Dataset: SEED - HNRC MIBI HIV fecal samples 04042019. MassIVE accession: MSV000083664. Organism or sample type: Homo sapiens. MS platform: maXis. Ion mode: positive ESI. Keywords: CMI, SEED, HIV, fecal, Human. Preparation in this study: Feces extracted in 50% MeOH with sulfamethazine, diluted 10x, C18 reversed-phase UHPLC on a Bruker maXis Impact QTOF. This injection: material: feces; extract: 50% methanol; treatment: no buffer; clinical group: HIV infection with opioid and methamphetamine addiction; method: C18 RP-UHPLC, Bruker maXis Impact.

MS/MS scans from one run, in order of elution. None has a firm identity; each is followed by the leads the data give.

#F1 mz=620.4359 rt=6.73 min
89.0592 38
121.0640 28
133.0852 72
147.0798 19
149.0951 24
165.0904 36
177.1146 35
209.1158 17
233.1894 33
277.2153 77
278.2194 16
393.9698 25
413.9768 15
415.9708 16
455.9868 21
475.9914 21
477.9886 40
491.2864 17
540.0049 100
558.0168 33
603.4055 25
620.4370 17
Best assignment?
Neutral losses: NH3 to 603.4055. Ion formula C32H62NO10+; adduct and structure open.

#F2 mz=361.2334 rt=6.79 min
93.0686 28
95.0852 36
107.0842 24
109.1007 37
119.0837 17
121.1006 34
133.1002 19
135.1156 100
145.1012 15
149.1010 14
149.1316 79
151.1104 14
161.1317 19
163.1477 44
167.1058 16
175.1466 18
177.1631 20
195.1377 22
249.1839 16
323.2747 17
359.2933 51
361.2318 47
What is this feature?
Ion C20H34NaO4+, likely [M+Na]+ of C20H34O4; structure open.
Structure candidates for C20H34O4 [M+Na]+, most likely first: aphidicolin, CC1(CO)C(O)CCC2(C)C1CCC1CC3CC12CCC3(O)CO: 13% | Kirenol, CC1(C(O)CO)C=C2CCC3C(C)(CO)CC(O)CC3(C)C2CC1: 6% | none of these: 81%

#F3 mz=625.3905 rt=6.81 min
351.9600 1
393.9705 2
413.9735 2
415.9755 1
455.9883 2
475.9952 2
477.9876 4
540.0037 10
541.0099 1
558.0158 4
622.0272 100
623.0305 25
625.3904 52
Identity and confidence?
Ion formula C32H58NaO10+; adduct and structure open. This ion alone may not settle the call. Some main peaks are unassigned, so the spectrum may be mixed.

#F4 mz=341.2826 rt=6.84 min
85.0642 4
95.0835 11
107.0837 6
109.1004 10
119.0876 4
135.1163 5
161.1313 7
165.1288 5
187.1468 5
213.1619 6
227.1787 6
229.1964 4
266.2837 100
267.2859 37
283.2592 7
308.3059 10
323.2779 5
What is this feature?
Ion formula C24H37O+; adduct and structure open. This scan alone may not settle the call. Some main peaks are unassigned, so the spectrum may be mixed.

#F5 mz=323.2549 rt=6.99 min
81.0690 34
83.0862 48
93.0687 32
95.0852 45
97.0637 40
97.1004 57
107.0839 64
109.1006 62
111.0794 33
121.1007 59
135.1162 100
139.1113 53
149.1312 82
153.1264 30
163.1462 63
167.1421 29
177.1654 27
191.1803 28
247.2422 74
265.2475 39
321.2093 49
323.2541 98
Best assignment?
Main product ions: 247.2422 C18H31+, 149.1312 C11H17+, 135.1162 C10H15+, 121.1007 C9H13+, 109.1006 C8H13+, 97.1004 C7H13+. Tentative composition C18H36NaO3+.
Structure candidates for C18H36O3 [M+Na]+, most likely first: 18-hydroxyoctadecanoic acid, O=C(O)CCCCCCCCCCCCCCCCCO: 24% | 10(S)-Hydroxyoctadecanoic acid, CCCCCCCCC(O)CCCCCCCCC(=O)O: 11% | 9-hydroxy-octadecanoate, CCCCCCCCCC(O)CCCCCCCC(=O)O: 4% | 11-Hydroxystearic acid, CCCCCCCC(O)CCCCCCCCCC(=O)O: 4% | none of these: 57%

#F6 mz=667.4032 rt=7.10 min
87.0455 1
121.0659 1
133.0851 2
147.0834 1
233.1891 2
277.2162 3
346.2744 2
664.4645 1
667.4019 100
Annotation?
Tentatively CCCCCCCCc1ccc(OCCOCCOCCOCCOCCOCCOCCOCCOCCOC(C)=O)cc1 or a related isomer (C34H60O11, [M+Na]+). This ion alone may not settle the call.

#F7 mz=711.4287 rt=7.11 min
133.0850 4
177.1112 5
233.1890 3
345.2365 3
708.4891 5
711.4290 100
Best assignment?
Tentative composition C36H64NaO12+. This ion alone may not settle the call.

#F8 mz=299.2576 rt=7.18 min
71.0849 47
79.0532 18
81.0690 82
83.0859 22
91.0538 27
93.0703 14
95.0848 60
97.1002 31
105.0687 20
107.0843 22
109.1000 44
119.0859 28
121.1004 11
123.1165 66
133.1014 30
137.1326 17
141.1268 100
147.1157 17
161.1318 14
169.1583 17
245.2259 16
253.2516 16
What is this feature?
Neutral losses: CH2O2 to 253.2516, 3 H2O to 245.2259. Peaks explained: 141.1268 C9H17O+, 81.0690 C6H9+. [M+H]+ of C18H34O3; best candidate, uncertain: 10-Oxooctadecanoic acid, CCCCCCCCC(=O)CCCCCCCCC(=O)O. Class: Fatty Acyls.
Structure candidates for C18H34O3 [M+H]+, most likely first: 10-Oxooctadecanoic acid, CCCCCCCCC(=O)CCCCCCCCC(=O)O: 65% | none of these: 35%

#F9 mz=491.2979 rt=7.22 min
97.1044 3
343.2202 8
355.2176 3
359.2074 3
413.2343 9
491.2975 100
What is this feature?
Tentative composition C26H44NaO7+. This scan alone may not settle the call.

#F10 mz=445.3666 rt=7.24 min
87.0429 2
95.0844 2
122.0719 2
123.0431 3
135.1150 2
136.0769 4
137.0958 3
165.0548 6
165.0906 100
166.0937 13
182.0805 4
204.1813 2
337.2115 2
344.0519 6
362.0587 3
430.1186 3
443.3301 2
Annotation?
Ion C29H49O3+, likely [M+H]+ of C29H48O3; structure open. This scan alone may not settle the call.
Structure candidates for C29H48O3 [M+H]+, most likely first: Cc1c(C)c2c(c(C)c1O)CCC(C)(CCCC(C)CCCC(C)CCCC(C)C=O)O2 (in silico): 7% | Cc1c(C)c2c(c(C)c1O)CC(=O)C(C)(CCCC(C)CCCC(C)CCCC(C)C)O2: 4% | Cc1c(C)c2c(c(C)c1O)CCC(C)(CCCC(C)CCCC(C)CCCC1(C)CO1)O2 (in silico): 3% | none of these: 86%

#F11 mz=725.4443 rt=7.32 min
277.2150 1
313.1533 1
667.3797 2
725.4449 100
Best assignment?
Tentative composition C43H67O5P2+. This scan alone may not settle the call.

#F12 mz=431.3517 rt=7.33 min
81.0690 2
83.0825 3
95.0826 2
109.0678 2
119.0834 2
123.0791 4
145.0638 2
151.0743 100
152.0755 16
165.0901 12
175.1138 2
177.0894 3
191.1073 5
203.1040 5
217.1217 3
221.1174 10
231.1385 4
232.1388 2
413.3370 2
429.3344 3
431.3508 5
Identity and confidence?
Fragment formulas: 221.1174 C13H17O3+, 165.0901 C10H13O2+, 151.0743 C9H11O2+. Ion C28H47O3+, likely [M+H]+ of C28H46O3; structure open.
Structure candidates for C28H46O3 [M+H]+, most likely first: Cc1c(O)cc2c(c1C)OC(C)(C(=O)CCC(C)CCCC(C)CCCC(C)C)CC2 (in silico): 8% | Cc1c(O)cc2c(c1C)OC(C)(CCCC(C)CCCC(C)CCCC(C)C)CC2=O: 4% | none of these: 88%

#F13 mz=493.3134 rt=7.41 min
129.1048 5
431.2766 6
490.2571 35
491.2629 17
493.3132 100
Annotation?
Tentative composition C26H46NaO7+. This ion alone may not settle the call.

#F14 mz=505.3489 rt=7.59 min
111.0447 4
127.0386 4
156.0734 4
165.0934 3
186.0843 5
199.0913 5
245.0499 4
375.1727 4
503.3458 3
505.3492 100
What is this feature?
Tentative composition C28H50NaO6+. This scan alone may not settle the call.

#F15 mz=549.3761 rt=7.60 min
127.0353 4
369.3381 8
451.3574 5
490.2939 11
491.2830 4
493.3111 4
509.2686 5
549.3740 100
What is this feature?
Neutral losses: C4H8 to 493.3111. Tentative composition C30H54NaO7+. This ion alone may not settle the call.

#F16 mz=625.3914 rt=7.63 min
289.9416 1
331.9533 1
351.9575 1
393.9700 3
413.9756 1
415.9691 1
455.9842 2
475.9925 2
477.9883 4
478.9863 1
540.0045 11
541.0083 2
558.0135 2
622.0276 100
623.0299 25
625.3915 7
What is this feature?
Tentative composition C34H57O10+. This spectrum alone may not be enough to confirm it. Some main peaks are unassigned, so the spectrum may be mixed.

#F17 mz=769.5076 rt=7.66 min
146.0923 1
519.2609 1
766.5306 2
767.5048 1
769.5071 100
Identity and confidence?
Tentative composition C40H74NaO12+. This ion alone may not settle the call.

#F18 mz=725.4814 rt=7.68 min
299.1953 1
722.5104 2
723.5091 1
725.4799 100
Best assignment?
Tentative composition C38H70NaO11+. This ion alone may not settle the call.

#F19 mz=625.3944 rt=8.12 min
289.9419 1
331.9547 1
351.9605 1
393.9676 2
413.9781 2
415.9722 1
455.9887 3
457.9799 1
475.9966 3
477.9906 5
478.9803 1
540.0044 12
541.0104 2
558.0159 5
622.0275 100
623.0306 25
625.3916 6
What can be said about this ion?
Tentative composition C34H57O10+. This spectrum alone may not be enough to confirm it. Some main peaks are unassigned, so the spectrum may be mixed.

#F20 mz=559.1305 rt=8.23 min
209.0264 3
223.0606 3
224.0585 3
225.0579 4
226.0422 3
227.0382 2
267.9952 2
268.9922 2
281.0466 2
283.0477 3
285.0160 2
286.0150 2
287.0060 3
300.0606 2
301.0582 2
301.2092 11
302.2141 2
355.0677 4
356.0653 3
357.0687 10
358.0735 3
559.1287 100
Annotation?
Reads as siloxane background ion. This scan alone may not settle the call.

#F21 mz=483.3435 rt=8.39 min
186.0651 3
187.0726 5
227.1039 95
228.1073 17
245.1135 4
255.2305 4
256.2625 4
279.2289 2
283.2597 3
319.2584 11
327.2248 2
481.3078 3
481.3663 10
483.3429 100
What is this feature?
Tentative composition C29H48NaO4+. This ion alone may not settle the call.

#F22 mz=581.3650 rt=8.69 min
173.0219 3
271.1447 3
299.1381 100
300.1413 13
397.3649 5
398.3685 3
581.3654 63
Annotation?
Ion C30H54NaO9+, likely [M+Na]+ of C30H54O9; structure open. This ion alone may not settle the call.
